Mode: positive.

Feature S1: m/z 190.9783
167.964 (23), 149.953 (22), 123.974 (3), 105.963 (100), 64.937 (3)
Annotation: Reads as inorganic or metal-containing ion.

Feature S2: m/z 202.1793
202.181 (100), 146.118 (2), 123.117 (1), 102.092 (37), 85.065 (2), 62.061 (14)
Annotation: [M+H]+ of C11H23NO2, probably 4-Hydroxy-1-(2-hydroxyethyl)-2,2,6,6-tetramethylpiperidine, CC1(C)CC(O)CC(C)(C)N1CCO.
Chance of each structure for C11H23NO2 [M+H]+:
4-Hydroxy-1-(2-hydroxyethyl)-2,2,6,6-tetramethylpiperidine, CC1(C)CC(O)CC(C)(C)N1CCO 0.78
1-(2-hydroxyethyl)-2,2,5,6-tetramethylpiperidin-4-ol, CC1C(O)CC(C)(C)N(CCO)C1C 0.04
1-(2-hydroxyethyl)-2,2,5,5-tetramethylpiperidin-4-ol, CC1(C)CN(CCO)C(C)(C)CC1O 0.04
none of these 0.14
Annotated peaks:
62.061 C2H8NO+
85.065 C5H9O+
102.092 C5H12NO+
123.117 C9H15+ loss of C2H9NO2
146.118 C7H16NO2+ loss of C4H8
202.181 precursor

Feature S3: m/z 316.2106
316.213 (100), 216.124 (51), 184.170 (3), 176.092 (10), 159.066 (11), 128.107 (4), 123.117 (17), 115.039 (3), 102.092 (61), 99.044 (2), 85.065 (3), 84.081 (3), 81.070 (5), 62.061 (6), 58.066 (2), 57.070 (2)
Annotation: [M+H]+ of C16H29NO5; best candidate, uncertain: COC(=O)CCC(=O)OCCN1C(C)(C)CC(O)CC1(C)C. Class: Fatty Acyls.
Chance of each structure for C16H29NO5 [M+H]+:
COC(=O)CCC(=O)OCCN1C(C)(C)CC(O)CC1(C)C 0.62
C=C(CC(=O)OC)OOCCN1C(C)(C)CC(O)CC1(C)C 0.07
COC(=O)CCC(=O)OCCN1C(C)(C)CCC(O)C1(C)C 0.05
none of these 0.26
Annotated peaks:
62.061 C2H8NO+
81.070 C6H9+
84.081 C5H10N+
85.065 C5H9O+
102.092 C5H12NO+
115.039 C5H7O3+
123.117 C9H15+
128.107 C7H14NO+
159.066 C7H11O4+
176.092 C7H14NO4+
184.170 C11H22NO+
216.124 C10H18NO4+
316.213 precursor

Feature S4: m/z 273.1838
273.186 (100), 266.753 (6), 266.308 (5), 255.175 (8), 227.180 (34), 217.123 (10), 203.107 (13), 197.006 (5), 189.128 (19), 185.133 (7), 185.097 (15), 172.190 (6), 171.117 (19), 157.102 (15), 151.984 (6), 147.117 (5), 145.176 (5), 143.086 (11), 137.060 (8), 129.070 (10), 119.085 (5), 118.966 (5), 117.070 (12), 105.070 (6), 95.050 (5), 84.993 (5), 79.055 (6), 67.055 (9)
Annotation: Ion formula probably C18H25O2+.
Annotated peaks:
67.055 C5H7+
79.055 C6H7+
95.050 C6H7O+
105.070 C8H9+
117.070 C9H9+
119.085 C9H11+
129.070 C10H9+
137.060 C8H9O2+
143.086 C11H11+
147.117 C11H15+
157.102 C12H13+
171.117 C13H15+
185.097 C13H13O+ loss of C5H12O
185.133 C14H17+ loss of C4H8O2
189.128 C13H17O+ loss of C5H8O
203.107 C13H15O2+ loss of C5H10
217.123 C14H17O2+ loss of C4H8
227.180 C17H23+ loss of CH2O2
255.175 C18H23O+ loss of H2O
273.186 precursor

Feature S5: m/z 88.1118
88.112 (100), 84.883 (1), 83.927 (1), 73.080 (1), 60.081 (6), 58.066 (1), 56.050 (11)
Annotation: C5H14N+; most likely C5H13N as [M+H]+. No structure assigned.

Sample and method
Acquired on: Q Exactive
Preparation in this study: Chemical standards in plate wells, 5 uL injection, Q Exactive, positive mode data-dependent MS/MS with an Xcalibur instrument method.
Study design: Test data for the MSMS-Chooser workflow, which acquires MS/MS spectra of chemical standards on a Q Exactive and uploads them to GNPS. Runs are plates of individual chemical standards without a biological comparison.
Sample metadata: method: Q Exactive, positive mode; run type: standard; material: chemical standard
Dataset: MSMS-Chooser Methods - Q Exactive
